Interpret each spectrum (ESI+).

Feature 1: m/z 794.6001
MZ:146.982 ab:0.05
MZ:184.074 ab:1.00
MZ:195.004 ab:0.07 ion:C5H8O6P+
MZ:207.997 ab:0.08
MZ:211.095 ab:0.06
MZ:215.169 ab:0.07
MZ:283.112 ab:0.04 ion:C21H15O+
MZ:307.312 ab:0.05
MZ:327.224 ab:0.04
MZ:381.185 ab:0.04
MZ:384.206 ab:0.05
MZ:395.197 ab:0.05 ion:C21H32O5P+
MZ:605.544 ab:0.05
MZ:612.519 ab:0.05
MZ:613.545 ab:0.07
MZ:616.618 ab:0.04
MZ:649.525 ab:0.04 ion:C43H69O4+
MZ:653.558 ab:0.04
MZ:654.567 ab:0.04
MZ:655.562 ab:0.06
MZ:655.610 ab:0.06
MZ:665.469 ab:0.05
MZ:666.466 ab:0.06
MZ:725.544 ab:0.05
MZ:728.523 ab:0.05
MZ:728.585 ab:0.04
MZ:731.484 ab:0.05
MZ:733.430 ab:0.07
MZ:735.522 ab:0.12
MZ:736.531 ab:0.09 ion:C42H75NO7P+
MZ:737.542 ab:0.15 ion:C42H76NO7P+•
MZ:738.558 ab:0.06
MZ:753.467 ab:0.10
MZ:791.505 ab:0.07
MZ:792.489 ab:0.12
MZ:794.598 ab:0.29 ion:precursor
Interpretation: Likely the lipid PC O-38:5 (C46H84NO7P, [M+H]+). A better scan would help confirm this. (p = 0.82). Eluted at 700 s.

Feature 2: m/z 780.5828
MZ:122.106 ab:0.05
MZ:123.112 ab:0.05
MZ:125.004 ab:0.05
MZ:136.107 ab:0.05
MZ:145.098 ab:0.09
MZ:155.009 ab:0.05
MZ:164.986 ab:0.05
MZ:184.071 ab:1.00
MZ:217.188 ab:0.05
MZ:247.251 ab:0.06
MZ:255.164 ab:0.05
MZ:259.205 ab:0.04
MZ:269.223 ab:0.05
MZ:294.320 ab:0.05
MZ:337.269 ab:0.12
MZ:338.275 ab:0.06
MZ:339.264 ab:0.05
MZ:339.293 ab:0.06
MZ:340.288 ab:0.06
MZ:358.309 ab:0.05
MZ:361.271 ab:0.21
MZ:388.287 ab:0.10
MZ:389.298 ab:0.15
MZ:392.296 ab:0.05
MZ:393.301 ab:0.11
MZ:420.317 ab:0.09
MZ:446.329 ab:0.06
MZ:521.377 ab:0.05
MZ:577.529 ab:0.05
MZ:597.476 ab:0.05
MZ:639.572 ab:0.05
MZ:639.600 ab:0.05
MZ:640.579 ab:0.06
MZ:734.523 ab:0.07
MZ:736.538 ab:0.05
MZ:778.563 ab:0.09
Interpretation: Best ion formula, uncertain: C45H83NO7P+. A better scan would help confirm this. Eluted at 711 s.

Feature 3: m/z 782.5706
MZ:123.117 ab:0.03
MZ:125.006 ab:0.03
MZ:129.103 ab:0.04
MZ:184.073 ab:1.00
MZ:184.148 ab:0.03
MZ:189.066 ab:0.02
MZ:237.170 ab:0.03
MZ:265.251 ab:0.04
MZ:275.086 ab:0.03
MZ:300.072 ab:0.03
MZ:337.273 ab:0.10 ion:C21H37O3+
MZ:347.340 ab:0.04
MZ:361.269 ab:0.07
MZ:363.284 ab:0.04
MZ:389.309 ab:0.06
MZ:392.309 ab:0.03
MZ:406.261 ab:0.04
MZ:418.302 ab:0.03
MZ:421.152 ab:0.03
MZ:425.246 ab:0.04
MZ:437.294 ab:0.03
MZ:441.226 ab:0.04
MZ:447.350 ab:0.03
MZ:465.237 ab:0.03
MZ:479.230 ab:0.03
MZ:577.521 ab:0.07 ion:C37H69O4+
MZ:599.511 ab:0.03
MZ:600.501 ab:0.04
MZ:642.599 ab:0.04
MZ:643.614 ab:0.03
MZ:723.491 ab:0.09
MZ:724.507 ab:0.06
MZ:725.519 ab:0.04
MZ:778.580 ab:0.04
MZ:780.548 ab:0.03
MZ:782.569 ab:0.13 ion:precursor
Interpretation: Likely the lipid PC 36:4 (C44H80NO8P, [M+H]+). (p = 0.75). Eluted at 700 s.

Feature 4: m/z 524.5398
MZ:85.007 ab:0.02
MZ:87.028 ab:0.04
MZ:88.078 ab:0.03
MZ:97.069 ab:0.04
MZ:97.104 ab:0.02
MZ:111.116 ab:0.02
MZ:133.971 ab:0.02
MZ:151.146 ab:0.02
MZ:172.077 ab:0.03
MZ:188.061 ab:0.03
MZ:195.117 ab:0.03
MZ:252.123 ab:0.03
MZ:256.265 ab:0.22 ion:C16H34NO+
MZ:257.266 ab:0.07
MZ:268.300 ab:1.00 ion:C18H38N+
MZ:269.306 ab:0.12
MZ:286.309 ab:0.04
MZ:319.262 ab:0.02
MZ:368.330 ab:0.17
MZ:369.350 ab:0.02
MZ:378.396 ab:0.03
MZ:381.177 ab:0.03
MZ:506.526 ab:0.11
MZ:507.530 ab:0.04
MZ:522.589 ab:0.10
MZ:524.542 ab:0.03 ion:precursor
Interpretation: Ion formula C34H70NO2+; adduct and structure open. A better scan would help confirm this. (p = 0.96). Eluted at 694 s.

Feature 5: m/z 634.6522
MZ:97.101 ab:0.09 ion:C7H13+
MZ:113.132 ab:0.05 ion:C8H17+
MZ:141.129 ab:0.07
MZ:184.077 ab:0.05
MZ:206.201 ab:0.04
MZ:222.108 ab:0.03
MZ:239.085 ab:0.04
MZ:247.245 ab:0.04
MZ:266.295 ab:0.05
MZ:268.299 ab:1.00 ion:C18H38N+
MZ:269.299 ab:0.11
MZ:286.313 ab:0.07 ion:C18H40NO+
MZ:287.313 ab:0.08
MZ:321.235 ab:0.04
MZ:337.279 ab:0.04
MZ:349.353 ab:0.05
MZ:361.236 ab:0.03
MZ:365.134 ab:0.04
MZ:366.373 ab:0.04
MZ:375.288 ab:0.06
MZ:457.259 ab:0.03
MZ:556.457 ab:0.04
MZ:574.340 ab:0.03
MZ:616.511 ab:0.03
MZ:616.644 ab:0.19 ion:C42H82NO+
MZ:616.699 ab:0.04
MZ:617.646 ab:0.25
MZ:618.660 ab:0.05
MZ:631.568 ab:0.03
Interpretation: C42H84NO2+; most likely C42H83NO2 as [M+H]+. No structure assigned. (p = 0.93). Eluted at 701 s.
Possible structures for C42H83NO2 [M+H]+ (probability): 11% N-[(2S,3R)-3-hydroxyoctadecan-2-yl]tetracos-15-enamide, CCCCCCCCC=CCCCCCCCCCCCCCC(=O)NC(C)C(O)CCCCCCCCCCCCCCC | 6% CCCCCCCCC=CCCCCCCCCCCCCCC(=O)NCCCCCCCCCCCCCCCCCCO (in silico) | 83% something else

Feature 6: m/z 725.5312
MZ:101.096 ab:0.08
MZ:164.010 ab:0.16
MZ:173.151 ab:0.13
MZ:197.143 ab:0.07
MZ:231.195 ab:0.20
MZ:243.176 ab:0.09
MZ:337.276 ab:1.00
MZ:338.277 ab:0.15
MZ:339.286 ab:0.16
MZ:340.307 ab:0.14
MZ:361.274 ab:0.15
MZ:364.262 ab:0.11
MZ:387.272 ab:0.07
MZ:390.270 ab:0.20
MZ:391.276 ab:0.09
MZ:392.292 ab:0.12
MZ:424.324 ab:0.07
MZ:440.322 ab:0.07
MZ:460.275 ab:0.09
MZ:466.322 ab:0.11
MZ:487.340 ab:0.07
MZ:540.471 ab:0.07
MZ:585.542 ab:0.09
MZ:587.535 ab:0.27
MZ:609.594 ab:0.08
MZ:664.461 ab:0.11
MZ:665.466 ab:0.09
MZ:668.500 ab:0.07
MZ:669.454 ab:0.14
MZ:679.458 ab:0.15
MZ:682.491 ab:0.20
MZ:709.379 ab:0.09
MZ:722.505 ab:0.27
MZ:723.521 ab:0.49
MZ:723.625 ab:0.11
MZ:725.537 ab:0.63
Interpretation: Best ion formula, uncertain: C41H75NO7P+. The selected precursor is its M+1 isotope peak. (p = 0.51). Eluted at 689 s.

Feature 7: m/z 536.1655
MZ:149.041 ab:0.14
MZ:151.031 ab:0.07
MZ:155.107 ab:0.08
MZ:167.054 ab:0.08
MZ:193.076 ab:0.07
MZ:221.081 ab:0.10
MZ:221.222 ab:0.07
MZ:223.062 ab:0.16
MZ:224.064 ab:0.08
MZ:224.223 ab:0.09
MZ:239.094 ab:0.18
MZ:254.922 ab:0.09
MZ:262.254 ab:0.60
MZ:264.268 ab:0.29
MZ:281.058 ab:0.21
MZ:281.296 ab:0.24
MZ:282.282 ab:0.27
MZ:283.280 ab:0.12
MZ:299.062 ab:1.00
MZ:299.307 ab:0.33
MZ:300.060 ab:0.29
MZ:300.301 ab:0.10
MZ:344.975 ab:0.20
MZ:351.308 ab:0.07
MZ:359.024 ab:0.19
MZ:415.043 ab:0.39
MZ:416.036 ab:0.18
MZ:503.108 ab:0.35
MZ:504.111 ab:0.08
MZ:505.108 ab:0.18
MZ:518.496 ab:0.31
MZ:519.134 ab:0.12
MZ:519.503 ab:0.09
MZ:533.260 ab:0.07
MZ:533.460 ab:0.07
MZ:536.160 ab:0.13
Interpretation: Reads as siloxane background ion. A better scan would help confirm this. (p = 0.93). Eluted at 693 s.

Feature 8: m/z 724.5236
MZ:99.119 ab:0.06
MZ:146.976 ab:0.11
MZ:152.155 ab:0.07
MZ:163.154 ab:0.07
MZ:164.011 ab:0.32
MZ:165.011 ab:0.06
MZ:184.072 ab:0.31
MZ:197.196 ab:0.06
MZ:263.248 ab:0.06
MZ:279.261 ab:0.09
MZ:337.272 ab:1.00 ion:C19H38NaO3+
MZ:338.280 ab:0.11
MZ:339.288 ab:0.15
MZ:363.274 ab:0.06
MZ:390.264 ab:0.09
MZ:439.214 ab:0.09
MZ:442.242 ab:0.08
MZ:450.211 ab:0.06
MZ:451.227 ab:0.06
MZ:560.513 ab:0.09
MZ:561.528 ab:0.06 ion:C37H69O3+
MZ:563.541 ab:0.07
MZ:582.481 ab:0.09
MZ:584.501 ab:0.07
MZ:585.522 ab:0.09 ion:C37H70NaO3+
MZ:586.514 ab:0.13
MZ:606.543 ab:0.07
MZ:661.376 ab:0.07
MZ:665.454 ab:0.06 ion:C36H67NaO7P+
MZ:666.481 ab:0.07 ion:C36H70NNaO6P+
MZ:679.467 ab:0.10 ion:C37H69NaO7P+
MZ:681.475 ab:0.20
MZ:682.504 ab:0.08
MZ:721.587 ab:0.11
MZ:722.502 ab:0.11
MZ:724.533 ab:0.10 ion:precursor
Interpretation: Likely the lipid PE O-34:2 (C39H76NO7P, [M+Na]+). Another ion of the same compound would help confirm this. (p = 0.82). Eluted at 711 s.

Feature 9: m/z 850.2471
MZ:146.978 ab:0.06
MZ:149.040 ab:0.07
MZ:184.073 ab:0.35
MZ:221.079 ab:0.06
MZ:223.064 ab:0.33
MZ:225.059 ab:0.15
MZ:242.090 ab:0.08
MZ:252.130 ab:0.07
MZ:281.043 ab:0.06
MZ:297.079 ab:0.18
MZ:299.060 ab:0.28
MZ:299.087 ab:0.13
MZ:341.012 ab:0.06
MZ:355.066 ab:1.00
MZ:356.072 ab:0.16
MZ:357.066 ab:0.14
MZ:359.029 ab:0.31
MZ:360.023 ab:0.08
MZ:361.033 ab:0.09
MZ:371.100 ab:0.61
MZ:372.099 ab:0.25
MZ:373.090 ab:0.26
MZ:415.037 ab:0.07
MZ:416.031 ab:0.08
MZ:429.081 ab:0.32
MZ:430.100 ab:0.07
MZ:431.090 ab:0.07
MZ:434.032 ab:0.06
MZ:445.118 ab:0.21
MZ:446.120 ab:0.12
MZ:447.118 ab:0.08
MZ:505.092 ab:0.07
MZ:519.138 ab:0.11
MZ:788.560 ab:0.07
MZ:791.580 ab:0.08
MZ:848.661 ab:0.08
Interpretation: Reads as siloxane background ion. A better scan would help confirm this. (p = 0.93). Eluted at 688 s.

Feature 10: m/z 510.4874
MZ:82.068 ab:0.06
MZ:84.091 ab:0.06
MZ:110.070 ab:0.03
MZ:110.101 ab:0.04
MZ:133.066 ab:0.05 ion:C9H9O+
MZ:137.099 ab:0.05
MZ:141.174 ab:0.05
MZ:142.938 ab:0.08
MZ:211.093 ab:0.03
MZ:224.100 ab:0.04
MZ:224.235 ab:0.09
MZ:228.238 ab:0.03
MZ:236.236 ab:0.85 ion:C16H30N+
MZ:237.242 ab:0.20
MZ:238.962 ab:0.03
MZ:243.209 ab:0.03
MZ:251.170 ab:0.04
MZ:252.265 ab:0.24
MZ:254.246 ab:0.05
MZ:256.268 ab:0.07
MZ:264.268 ab:1.00 ion:C18H34N+
MZ:265.140 ab:0.03
MZ:265.269 ab:0.14
MZ:265.303 ab:0.03
MZ:266.269 ab:0.05
MZ:267.214 ab:0.03
MZ:268.296 ab:0.03
MZ:279.217 ab:0.03
MZ:282.272 ab:0.10
MZ:295.155 ab:0.04
MZ:299.301 ab:0.03
MZ:305.140 ab:0.03
MZ:417.336 ab:0.03
MZ:419.133 ab:0.03
MZ:465.383 ab:0.03
MZ:492.514 ab:0.03
Interpretation: Tentatively the lipid Cer 32:1;O2 (C32H63NO3, [M+H]+). A better scan would help confirm this. (p = 0.65). Eluted at 679 s.

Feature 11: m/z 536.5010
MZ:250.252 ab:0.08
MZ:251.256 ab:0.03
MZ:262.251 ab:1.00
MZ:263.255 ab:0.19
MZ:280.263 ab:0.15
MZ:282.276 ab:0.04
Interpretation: Ion formula C34H66NO3+; adduct and structure open. A better scan would help confirm this. Eluted at 687 s.

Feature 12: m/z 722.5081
MZ:120.962 ab:0.06
MZ:133.098 ab:0.04
MZ:157.119 ab:0.05
MZ:164.008 ab:0.29
MZ:173.151 ab:0.06
MZ:184.073 ab:1.00
MZ:185.081 ab:0.09 ion:C9H13O4+
MZ:197.012 ab:0.05
MZ:221.082 ab:0.04 ion:C12H13O4+
MZ:228.149 ab:0.05
MZ:263.240 ab:0.10
MZ:279.272 ab:0.07
MZ:328.247 ab:0.06 ion:C18H34NO4+
MZ:337.270 ab:0.21
MZ:339.289 ab:0.04 ion:C21H39O3+
MZ:349.187 ab:0.05
MZ:362.259 ab:0.05
MZ:459.241 ab:0.06
MZ:483.309 ab:0.06
MZ:540.470 ab:0.05
MZ:541.473 ab:0.06 ion:C33H66O3P+
MZ:559.507 ab:0.05 ion:C37H67O3+
MZ:577.523 ab:0.06
MZ:578.526 ab:0.04
MZ:581.494 ab:0.07 ion:C39H65O3+
MZ:581.530 ab:0.05 ion:C40H69O2+
MZ:585.552 ab:0.06
MZ:647.417 ab:0.05
MZ:664.476 ab:0.14 ion:C38H67NO6P+
MZ:666.483 ab:0.09 ion:C38H69NO6P+
MZ:679.468 ab:0.18 ion:C39H68O7P+
MZ:680.482 ab:0.09
MZ:681.477 ab:0.09
MZ:682.484 ab:0.08 ion:C38H69NO7P+
MZ:720.583 ab:0.13
MZ:722.503 ab:0.16
Interpretation: Best ion formula, uncertain: C41H73NO7P+. Class: Glycerophospholipids. (p = 0.65). Eluted at 687 s.

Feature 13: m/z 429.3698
MZ:92.059 ab:0.02
MZ:105.068 ab:0.03
MZ:111.117 ab:0.02
MZ:121.064 ab:0.03
MZ:136.088 ab:0.09
MZ:137.095 ab:0.11 ion:C9H13O+
MZ:149.098 ab:0.09
MZ:151.150 ab:0.02
MZ:163.110 ab:0.04
MZ:164.082 ab:0.22
MZ:165.090 ab:1.00 ion:C10H13O2+
MZ:166.101 ab:0.02
MZ:175.112 ab:0.05 ion:C12H15O+
MZ:176.110 ab:0.02
MZ:177.087 ab:0.10
MZ:177.125 ab:0.03
MZ:179.103 ab:0.02
MZ:185.139 ab:0.02
MZ:187.115 ab:0.02
MZ:189.123 ab:0.04
MZ:192.110 ab:0.03
MZ:201.125 ab:0.02
MZ:205.120 ab:0.13
MZ:219.132 ab:0.08
MZ:233.152 ab:0.03
MZ:427.323 ab:0.02
Interpretation: Ion formula C29H49O2+; adduct and structure open. A better scan would help confirm this. (p = 0.97). Eluted at 710 s.

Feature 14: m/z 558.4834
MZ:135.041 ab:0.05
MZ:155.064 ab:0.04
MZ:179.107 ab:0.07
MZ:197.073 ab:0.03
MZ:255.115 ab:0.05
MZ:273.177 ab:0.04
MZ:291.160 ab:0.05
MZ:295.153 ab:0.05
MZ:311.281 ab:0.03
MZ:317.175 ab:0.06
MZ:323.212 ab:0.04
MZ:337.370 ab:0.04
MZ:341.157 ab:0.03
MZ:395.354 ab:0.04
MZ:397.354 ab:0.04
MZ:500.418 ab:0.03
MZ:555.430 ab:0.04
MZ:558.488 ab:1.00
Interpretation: Best ion formula, uncertain: C34H65NNaO3+. Another ion of the same compound would help confirm this. Eluted at 689 s.

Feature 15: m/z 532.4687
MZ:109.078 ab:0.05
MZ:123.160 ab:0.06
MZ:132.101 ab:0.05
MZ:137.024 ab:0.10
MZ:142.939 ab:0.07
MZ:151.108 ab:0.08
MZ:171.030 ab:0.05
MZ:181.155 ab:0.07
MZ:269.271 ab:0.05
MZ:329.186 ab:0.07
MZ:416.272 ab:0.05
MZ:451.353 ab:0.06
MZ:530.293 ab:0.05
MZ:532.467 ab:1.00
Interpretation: Ion formula C32H63NNaO3+; adduct and structure open. Another ion of the same compound would help confirm this. Eluted at 681 s.

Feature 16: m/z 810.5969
MZ:109.105 ab:0.03
MZ:146.982 ab:0.12
MZ:184.075 ab:1.00
MZ:185.077 ab:0.05
MZ:201.105 ab:0.04
MZ:207.999 ab:0.12
MZ:223.098 ab:0.03
MZ:264.269 ab:0.03
MZ:337.276 ab:0.03
MZ:339.302 ab:0.03
MZ:361.268 ab:0.03
MZ:381.222 ab:0.03
MZ:442.242 ab:0.03
MZ:475.374 ab:0.06
MZ:500.315 ab:0.03
MZ:523.507 ab:0.04
MZ:525.469 ab:0.03
MZ:540.388 ab:0.03
MZ:553.370 ab:0.03
MZ:604.525 ab:0.03
MZ:624.525 ab:0.03
MZ:625.509 ab:0.09
MZ:627.547 ab:0.12 ion:C38H76O4P+
MZ:628.536 ab:0.07
MZ:669.610 ab:0.06
MZ:670.536 ab:0.06 ion:C35H77NO8P+
MZ:745.463 ab:0.03
MZ:749.507 ab:0.07
MZ:751.525 ab:0.11 ion:C43H76O8P+
MZ:752.534 ab:0.03
MZ:753.532 ab:0.03
MZ:765.573 ab:0.03
MZ:796.618 ab:0.03
MZ:807.162 ab:0.03
MZ:808.587 ab:0.34
MZ:810.599 ab:0.24 ion:precursor
Interpretation: Likely the lipid PC 38:4 (C46H84NO8P, [M+H]+). (p = 0.75). Eluted at 685 s.

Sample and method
Organism or sample type: Homo sapiens
Mass spectrometer: maXis
Preparation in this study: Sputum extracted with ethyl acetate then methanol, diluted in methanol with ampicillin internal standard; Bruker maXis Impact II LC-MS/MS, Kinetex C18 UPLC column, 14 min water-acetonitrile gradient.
Run details: method: Bruker maXis Impact II, C18 reversed-phase LC-MS/MS; clinical group: cystic fibrosis; material: sputum; extract: ethyl acetate and methanol
Project: Longitudinal CF Sputum Samples
Accession: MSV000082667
